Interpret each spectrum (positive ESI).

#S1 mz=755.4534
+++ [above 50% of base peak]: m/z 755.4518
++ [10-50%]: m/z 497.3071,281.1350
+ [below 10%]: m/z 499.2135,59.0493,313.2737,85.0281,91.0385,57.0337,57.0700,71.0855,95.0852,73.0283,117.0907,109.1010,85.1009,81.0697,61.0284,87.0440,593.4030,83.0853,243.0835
Fragments with one fitting formula: 117.0907 C6H13O2+, 109.1010 C8H13+, 95.0852 C7H11+, 91.0385 C3H7O3+, 87.0440 C4H7O2+, 85.1009 C6H13+, 85.0281 C4H5O2+, 83.0853 C6H11+, 81.0697 C6H9+, 73.0283 C3H5O2+, 71.0855 C5H11+, 61.0284 C2H5O2+, 59.0493 C3H7O+, 57.0700 C4H9+, 57.0337 C3H5O+. Eluted at 11.9 min.

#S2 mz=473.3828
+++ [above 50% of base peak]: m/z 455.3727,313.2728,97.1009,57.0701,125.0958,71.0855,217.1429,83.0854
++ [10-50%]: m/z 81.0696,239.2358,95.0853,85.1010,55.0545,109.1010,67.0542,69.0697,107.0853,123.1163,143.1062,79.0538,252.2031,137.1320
Best ion formula, uncertain: C27H53O6+. Eluted at 11.5 min.
Assigned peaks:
- 455.3727: C27H51O5+ (H2O lost)
- 313.2728: C19H37O3+
- 239.2358: C16H31O+
- 217.1429: C11H21O4+
- 143.1062: C8H15O2+
- 137.1320: C10H17+
- 125.0958: C8H13O+
- 123.1163: C9H15+
- 109.1010: C8H13+
- 107.0853: C8H11+
- 97.1009: C7H13+
- 95.0853: C7H11+
- 85.1010: C6H13+
- 83.0854: C6H11+
- 81.0696: C6H9+
- 79.0538: C6H7+
- 71.0855: C5H11+
- 69.0697: C5H9+
- 67.0542: C5H7+
- 57.0701: C4H9+
- 55.0545: C4H7+

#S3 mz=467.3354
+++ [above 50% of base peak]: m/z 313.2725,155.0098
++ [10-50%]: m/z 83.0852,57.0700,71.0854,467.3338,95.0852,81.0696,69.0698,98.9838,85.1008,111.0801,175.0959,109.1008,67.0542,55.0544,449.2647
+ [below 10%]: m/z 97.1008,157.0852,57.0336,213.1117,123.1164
Fragments with one fitting formula: 157.0852 C8H13O3+, 123.1164 C9H15+, 111.0801 C7H11O+, 109.1008 C8H13+, 97.1008 C7H13+, 95.0852 C7H11+, 85.1008 C6H13+, 83.0852 C6H11+, 81.0696 C6H9+, 71.0854 C5H11+, 69.0698 C5H9+, 67.0542 C5H7+, 57.0700 C4H9+, 57.0336 C3H5O+, 55.0544 C4H7+. Eluted at 10.7 min.

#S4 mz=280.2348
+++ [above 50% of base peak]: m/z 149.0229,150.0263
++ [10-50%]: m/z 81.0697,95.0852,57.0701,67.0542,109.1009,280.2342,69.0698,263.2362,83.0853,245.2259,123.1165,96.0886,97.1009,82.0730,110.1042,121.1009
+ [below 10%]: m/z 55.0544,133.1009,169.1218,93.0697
Ion formula C18H31O2+; adduct and structure open. The selected precursor is its M+1 isotope peak. Eluted at 11.0 min.

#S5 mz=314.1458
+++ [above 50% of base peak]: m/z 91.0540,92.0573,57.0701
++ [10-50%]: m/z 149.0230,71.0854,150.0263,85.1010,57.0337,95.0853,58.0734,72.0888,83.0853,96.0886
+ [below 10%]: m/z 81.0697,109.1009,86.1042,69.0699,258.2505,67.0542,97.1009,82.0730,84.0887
Likely Benzyl butyl phthalate, CCCCOC(=O)c1ccccc1C(=O)OCc1ccccc1 or a close isomer (C19H20O4, [M+H]+). The selected precursor is its M+1 isotope peak. Eluted at 10.8 min.

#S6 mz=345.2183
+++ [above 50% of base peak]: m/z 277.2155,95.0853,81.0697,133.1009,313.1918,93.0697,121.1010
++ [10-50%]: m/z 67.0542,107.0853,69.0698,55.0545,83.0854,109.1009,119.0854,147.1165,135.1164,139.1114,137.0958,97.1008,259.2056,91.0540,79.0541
Precursor loses CH4O to 313.1918. Fragments with one fitting formula: 147.1165 C11H15+, 139.1114 C9H15O+, 137.0958 C9H13O+, 135.1164 C10H15+, 133.1009 C10H13+, 121.1010 C9H13+, 119.0854 C9H11+, 109.1009 C8H13+, 107.0853 C8H11+, 97.1008 C7H13+, 95.0853 C7H11+, 93.0697 C7H9+, 91.0540 C7H7+, 83.0854 C6H11+, 81.0697 C6H9+, 79.0541 C6H7+, 69.0698 C5H9+, 67.0542 C5H7+, 55.0545 C4H7+. Commonly read as 91.0540 (benzyl or tropylium), though other structures fit. Candidate ion formulas, none certain: C18H34O4P+, score 0.28; C20H34KO2+, score 0.11. Eluted at 10.9 min.

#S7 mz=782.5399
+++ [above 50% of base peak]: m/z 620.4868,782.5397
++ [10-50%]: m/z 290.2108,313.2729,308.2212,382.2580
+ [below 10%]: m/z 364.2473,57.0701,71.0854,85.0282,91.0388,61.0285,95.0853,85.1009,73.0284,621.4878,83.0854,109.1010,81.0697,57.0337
Precursor loses C6H10O5 to 620.4868. Fragments with one fitting formula: 71.0854 C5H11+, 57.0701 C4H9+. Eluted at 10.7 min.

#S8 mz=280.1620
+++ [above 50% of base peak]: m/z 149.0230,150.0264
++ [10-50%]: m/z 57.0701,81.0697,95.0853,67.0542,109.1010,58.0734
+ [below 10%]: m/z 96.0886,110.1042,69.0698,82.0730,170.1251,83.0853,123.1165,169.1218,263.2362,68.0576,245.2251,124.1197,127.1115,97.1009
Ion C16H23O4+, likely [M+H]+ of C16H22O4; structure open. The selected precursor is its M+1 isotope peak. Eluted at 10.9 min.

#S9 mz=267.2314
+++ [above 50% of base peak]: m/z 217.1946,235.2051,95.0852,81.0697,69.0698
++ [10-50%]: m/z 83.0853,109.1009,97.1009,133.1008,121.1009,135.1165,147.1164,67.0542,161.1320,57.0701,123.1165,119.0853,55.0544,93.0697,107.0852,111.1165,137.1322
Ion formula C17H31O2+; adduct and structure open. Eluted at 11.1 min.
Assigned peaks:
- 235.2051: C16H27O+ (CH4O lost)
- 217.1946: C16H25+ (CH6O2 lost)
- 137.1322: C10H17+
- 135.1165: C10H15+
- 133.1008: C10H13+
- 123.1165: C9H15+
- 121.1009: C9H13+
- 119.0853: C9H11+
- 111.1165: C8H15+
- 109.1009: C8H13+
- 107.0852: C8H11+
- 97.1009: C7H13+
- 95.0852: C7H11+
- 93.0697: C7H9+
- 83.0853: C6H11+
- 81.0697: C6H9+
- 69.0698: C5H9+
- 67.0542: C5H7+
- 57.0701: C4H9+
- 55.0544: C4H7+

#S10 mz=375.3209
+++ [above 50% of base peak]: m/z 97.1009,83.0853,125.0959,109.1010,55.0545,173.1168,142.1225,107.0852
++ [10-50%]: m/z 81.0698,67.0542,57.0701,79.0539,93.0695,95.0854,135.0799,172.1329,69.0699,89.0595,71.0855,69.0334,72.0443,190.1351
Candidate ion formulas, none certain: C20H43N2O4+, score 0.65. Under C20H43N2O4+: fragments: 173.1168 C9H17O3+, 172.1329 C9H18NO2+, 142.1225 C8H16NO+, 135.0799 C9H11O+, 125.0959 C8H13O+, 109.1010 C8H13+, 107.0852 C8H11+, 97.1009 C7H13+, 95.0854 C7H11+, 93.0695 C7H9+, 83.0853 C6H11+, 81.0698 C6H9+, 79.0539 C6H7+, 72.0443 C3H6NO+, 71.0855 C5H11+, 69.0699 C5H9+, 69.0334 C4H5O+, 67.0542 C5H7+, 57.0701 C4H9+, 55.0545 C4H7+. Eluted at 11.2 min.

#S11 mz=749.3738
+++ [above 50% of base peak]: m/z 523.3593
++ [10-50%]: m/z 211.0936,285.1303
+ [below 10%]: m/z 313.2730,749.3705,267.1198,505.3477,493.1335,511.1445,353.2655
A weak lead: SQDG 25:1;O2, C34H62O14S, [M+Na]+. This ion alone may not settle the call. Eluted at 10.7 min.
Assigned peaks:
- 749.3705: precursor
- 313.2730: C19H37O3+
- 211.0936: C9H16NaO4+

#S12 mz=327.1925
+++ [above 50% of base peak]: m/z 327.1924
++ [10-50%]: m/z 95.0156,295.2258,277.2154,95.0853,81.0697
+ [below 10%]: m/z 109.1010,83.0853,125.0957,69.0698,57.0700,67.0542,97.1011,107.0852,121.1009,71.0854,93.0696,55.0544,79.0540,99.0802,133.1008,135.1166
Ion formula C19H28NaO3+; adduct and structure open. This ion alone may not settle the call. Eluted at 11.0 min.
Assigned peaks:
- 327.1924: precursor
- 135.1166: C10H15+
- 133.1008: C10H13+
- 125.0957: C8H13O+
- 121.1009: C9H13+
- 109.1010: C8H13+
- 107.0852: C8H11+
- 99.0802: C6H11O+
- 97.1011: C7H13+
- 95.0853: C7H11+
- 93.0696: C7H9+
- 83.0853: C6H11+
- 81.0697: C6H9+
- 79.0540: C6H7+
- 71.0854: C5H11+
- 69.0698: C5H9+
- 67.0542: C5H7+
- 57.0700: C4H9+
- 55.0544: C4H7+

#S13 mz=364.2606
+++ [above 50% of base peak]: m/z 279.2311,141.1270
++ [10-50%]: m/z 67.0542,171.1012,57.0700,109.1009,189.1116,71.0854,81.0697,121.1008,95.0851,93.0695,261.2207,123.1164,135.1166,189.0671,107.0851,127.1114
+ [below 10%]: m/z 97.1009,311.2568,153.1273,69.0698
Ion C19H39ClNO3+, likely [M+NH4]+ of C19H35ClO3; structure open. This ion alone may not settle the call. Eluted at 11.8 min.
Assigned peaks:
- 189.0671: C9H14ClO2+
- 171.1012: C9H15O3+
- 153.1273: C10H17O+
- 141.1270: C9H17O+
- 135.1166: C10H15+
- 127.1114: C8H15O+
- 123.1164: C9H15+
- 121.1008: C9H13+
- 109.1009: C8H13+
- 107.0851: C8H11+
- 97.1009: C7H13+
- 95.0851: C7H11+
- 93.0695: C7H9+
- 81.0697: C6H9+
- 71.0854: C5H11+
- 69.0698: C5H9+
- 67.0542: C5H7+
- 57.0700: C4H9+

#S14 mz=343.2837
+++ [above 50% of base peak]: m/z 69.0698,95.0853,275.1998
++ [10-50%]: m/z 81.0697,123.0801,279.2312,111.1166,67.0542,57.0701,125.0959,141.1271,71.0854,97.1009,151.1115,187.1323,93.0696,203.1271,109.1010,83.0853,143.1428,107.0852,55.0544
Ion C20H39O4+, likely [M+H]+ of C20H38O4; structure open. Eluted at 11.7 min.
Assigned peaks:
- 279.2312: C18H31O2+ (C2H8O2 lost)
- 203.1271: C10H19O4+
- 187.1323: C10H19O3+
- 151.1115: C10H15O+
- 143.1428: C9H19O+
- 141.1271: C9H17O+
- 125.0959: C8H13O+
- 123.0801: C8H11O+
- 111.1166: C8H15+
- 109.1010: C8H13+
- 107.0852: C8H11+
- 97.1009: C7H13+
- 95.0853: C7H11+
- 93.0696: C7H9+
- 83.0853: C6H11+
- 81.0697: C6H9+
- 71.0854: C5H11+
- 69.0698: C5H9+
- 67.0542: C5H7+
- 57.0701: C4H9+
- 55.0544: C4H7+

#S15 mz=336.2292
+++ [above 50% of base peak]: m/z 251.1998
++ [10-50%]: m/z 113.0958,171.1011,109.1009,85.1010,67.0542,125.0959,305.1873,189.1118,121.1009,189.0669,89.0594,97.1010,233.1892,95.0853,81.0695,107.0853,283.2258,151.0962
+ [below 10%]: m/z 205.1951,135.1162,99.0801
Precursor loses CH5N to 305.1873. Fragments with one fitting formula: 171.1011 C9H15O3+, 135.1162 C10H15+, 125.0959 C8H13O+, 121.1009 C9H13+, 113.0958 C7H13O+, 109.1009 C8H13+, 107.0853 C8H11+, 99.0801 C6H11O+, 97.1010 C7H13+, 95.0853 C7H11+, 89.0594 C4H9O2+, 85.1010 C6H13+, 81.0695 C6H9+, 67.0542 C5H7+. Commonly read as 89.0594 (polyethylene glycol unit), though other structures fit. Eluted at 11.4 min.

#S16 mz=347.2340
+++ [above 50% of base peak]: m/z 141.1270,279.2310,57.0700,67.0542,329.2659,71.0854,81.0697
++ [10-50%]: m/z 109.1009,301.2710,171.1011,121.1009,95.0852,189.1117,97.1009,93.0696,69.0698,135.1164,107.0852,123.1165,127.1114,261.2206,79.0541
Fragments with one fitting formula: 171.1011 C9H15O3+, 141.1270 C9H17O+, 135.1164 C10H15+, 127.1114 C8H15O+, 123.1165 C9H15+, 121.1009 C9H13+, 109.1009 C8H13+, 107.0852 C8H11+, 97.1009 C7H13+, 95.0852 C7H11+, 93.0696 C7H9+, 81.0697 C6H9+, 79.0541 C6H7+, 71.0854 C5H11+, 69.0698 C5H9+, 67.0542 C5H7+, 57.0700 C4H9+. Candidate ion formulas, none certain: C18H36O4P+, score 0.17. Eluted at 11.8 min.

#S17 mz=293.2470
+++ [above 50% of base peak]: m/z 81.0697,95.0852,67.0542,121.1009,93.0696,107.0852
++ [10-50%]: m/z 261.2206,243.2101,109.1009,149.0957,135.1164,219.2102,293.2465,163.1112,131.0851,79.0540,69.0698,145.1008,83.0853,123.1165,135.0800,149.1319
A weak lead: FA 18:3 methyl ester, C19H32O2, [M+H]+. Eluted at 12.1 min.
Assigned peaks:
- 293.2465: precursor
- 261.2206: C18H29O+ (CH4O lost)
- 243.2101: C18H27+ (CH6O2 lost)
- 219.2102: C16H27+ (C3H6O2 lost)
- 163.1112: C11H15O+
- 149.1319: C11H17+
- 149.0957: C10H13O+
- 145.1008: C11H13+
- 135.1164: C10H15+
- 135.0800: C9H11O+
- 131.0851: C10H11+
- 123.1165: C9H15+
- 121.1009: C9H13+
- 109.1009: C8H13+
- 107.0852: C8H11+
- 95.0852: C7H11+
- 93.0696: C7H9+
- 83.0853: C6H11+
- 81.0697: C6H9+
- 79.0540: C6H7+
- 69.0698: C5H9+
- 67.0542: C5H7+

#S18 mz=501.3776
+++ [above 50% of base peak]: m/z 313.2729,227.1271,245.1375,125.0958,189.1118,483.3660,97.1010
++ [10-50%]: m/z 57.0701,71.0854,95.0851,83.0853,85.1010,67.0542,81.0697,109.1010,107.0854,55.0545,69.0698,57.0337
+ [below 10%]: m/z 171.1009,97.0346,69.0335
Best ion formula, uncertain: C28H53O7+. Eluted at 11.3 min.
Assigned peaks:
- 483.3660: C28H51O6+ (H2O lost)
- 313.2729: C19H37O3+
- 245.1375: C12H21O5+
- 227.1271: C12H19O4+
- 189.1118: C9H17O4+
- 171.1009: C9H15O3+
- 125.0958: C8H13O+
- 109.1010: C8H13+
- 107.0854: C8H11+
- 97.1010: C7H13+
- 95.0851: C7H11+
- 85.1010: C6H13+
- 83.0853: C6H11+
- 81.0697: C6H9+
- 71.0854: C5H11+
- 69.0698: C5H9+
- 69.0335: C4H5O+
- 67.0542: C5H7+
- 57.0701: C4H9+
- 57.0337: C3H5O+
- 55.0545: C4H7+

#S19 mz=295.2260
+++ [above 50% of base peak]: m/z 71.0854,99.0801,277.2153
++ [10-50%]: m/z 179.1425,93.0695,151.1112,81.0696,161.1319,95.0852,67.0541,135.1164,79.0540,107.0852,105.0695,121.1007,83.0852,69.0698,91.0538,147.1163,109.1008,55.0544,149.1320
A weak lead: FA 18:3;O, C18H30O3, [M+H]+. Eluted at 10.7 min.
Assigned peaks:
- 277.2153: C18H29O2+ (H2O lost)
- 179.1425: C12H19O+
- 161.1319: C12H17+
- 151.1112: C10H15O+
- 149.1320: C11H17+
- 147.1163: C11H15+
- 135.1164: C10H15+
- 121.1007: C9H13+
- 109.1008: C8H13+
- 107.0852: C8H11+
- 105.0695: C8H9+
- 99.0801: C6H11O+
- 95.0852: C7H11+
- 93.0695: C7H9+
- 91.0538: C7H7+
- 83.0852: C6H11+
- 81.0696: C6H9+
- 79.0540: C6H7+
- 71.0854: C5H11+
- 69.0698: C5H9+
- 67.0541: C5H7+
- 55.0544: C4H7+

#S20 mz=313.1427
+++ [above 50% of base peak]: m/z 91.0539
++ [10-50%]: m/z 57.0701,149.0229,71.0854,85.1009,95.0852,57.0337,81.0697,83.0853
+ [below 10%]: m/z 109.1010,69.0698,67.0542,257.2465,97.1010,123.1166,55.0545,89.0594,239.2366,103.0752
Likely Benzyl butyl phthalate, CCCCOC(=O)c1ccccc1C(=O)OCc1ccccc1 or a close isomer (C19H20O4, [M+H]+). Eluted at 10.8 min.
Chance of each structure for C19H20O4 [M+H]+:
- Benzyl butyl phthalate, CCCCOC(=O)c1ccccc1C(=O)OCc1ccccc1 0.36
- none of these 0.64
Assigned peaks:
- 149.0229: C8H5O3+
- 109.1010: C8H13+
- 97.1010: C7H13+
- 95.0852: C7H11+
- 91.0539: C7H7+
- 85.1009: C6H13+
- 83.0853: C6H11+
- 81.0697: C6H9+
- 71.0854: C5H11+
- 69.0698: C5H9+
- 67.0542: C5H7+
- 57.0701: C4H9+
- 57.0337: C3H5O+

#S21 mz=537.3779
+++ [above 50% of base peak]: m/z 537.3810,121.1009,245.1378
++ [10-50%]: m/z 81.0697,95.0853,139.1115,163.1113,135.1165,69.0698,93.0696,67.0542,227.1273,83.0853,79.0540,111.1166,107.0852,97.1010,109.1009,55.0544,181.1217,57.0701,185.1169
Candidate ion formulas, none certain: C31H53O7+, score 0.86. The first would be C31H52O7 as [M+H]+. Under C31H53O7+: main product ions: 245.1378 C12H21O5+, 227.1273 C12H19O4+, 185.1169 C10H17O3+, 181.1217 C11H17O2+, 163.1113 C11H15O+, 139.1115 C9H15O+, 135.1165 C10H15+, 121.1009 C9H13+, 111.1166 C8H15+, 109.1009 C8H13+, 107.0852 C8H11+, 97.1010 C7H13+, 95.0853 C7H11+, 93.0696 C7H9+, 83.0853 C6H11+, 81.0697 C6H9+, 79.0540 C6H7+, 69.0698 C5H9+, 67.0542 C5H7+, 57.0701 C4H9+, 55.0544 C4H7+. Eluted at 10.8 min.

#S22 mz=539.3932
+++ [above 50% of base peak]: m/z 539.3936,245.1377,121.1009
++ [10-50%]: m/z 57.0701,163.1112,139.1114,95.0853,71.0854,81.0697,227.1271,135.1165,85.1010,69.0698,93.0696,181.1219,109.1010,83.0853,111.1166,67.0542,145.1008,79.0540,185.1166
Best ion formula, uncertain: C31H55O7+. Eluted at 11.3 min.
Assigned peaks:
- 539.3936: precursor
- 245.1377: C12H21O5+
- 227.1271: C12H19O4+
- 185.1166: C10H17O3+
- 181.1219: C11H17O2+
- 163.1112: C11H15O+
- 145.1008: C11H13+
- 139.1114: C9H15O+
- 135.1165: C10H15+
- 121.1009: C9H13+
- 111.1166: C8H15+
- 109.1010: C8H13+
- 95.0853: C7H11+
- 93.0696: C7H9+
- 85.1010: C6H13+
- 83.0853: C6H11+
- 81.0697: C6H9+
- 79.0540: C6H7+
- 71.0854: C5H11+
- 69.0698: C5H9+
- 67.0542: C5H7+
- 57.0701: C4H9+

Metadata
Source given for the study: environmental samples
Study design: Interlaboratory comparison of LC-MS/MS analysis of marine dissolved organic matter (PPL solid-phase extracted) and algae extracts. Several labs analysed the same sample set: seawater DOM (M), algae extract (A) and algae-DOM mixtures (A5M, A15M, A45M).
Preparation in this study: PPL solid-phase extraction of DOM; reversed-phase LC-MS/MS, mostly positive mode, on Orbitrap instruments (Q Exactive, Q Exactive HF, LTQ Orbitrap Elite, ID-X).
Extract: PPL solid-phase extraction
Method: laboratory 16
Material: algae extract
Dataset: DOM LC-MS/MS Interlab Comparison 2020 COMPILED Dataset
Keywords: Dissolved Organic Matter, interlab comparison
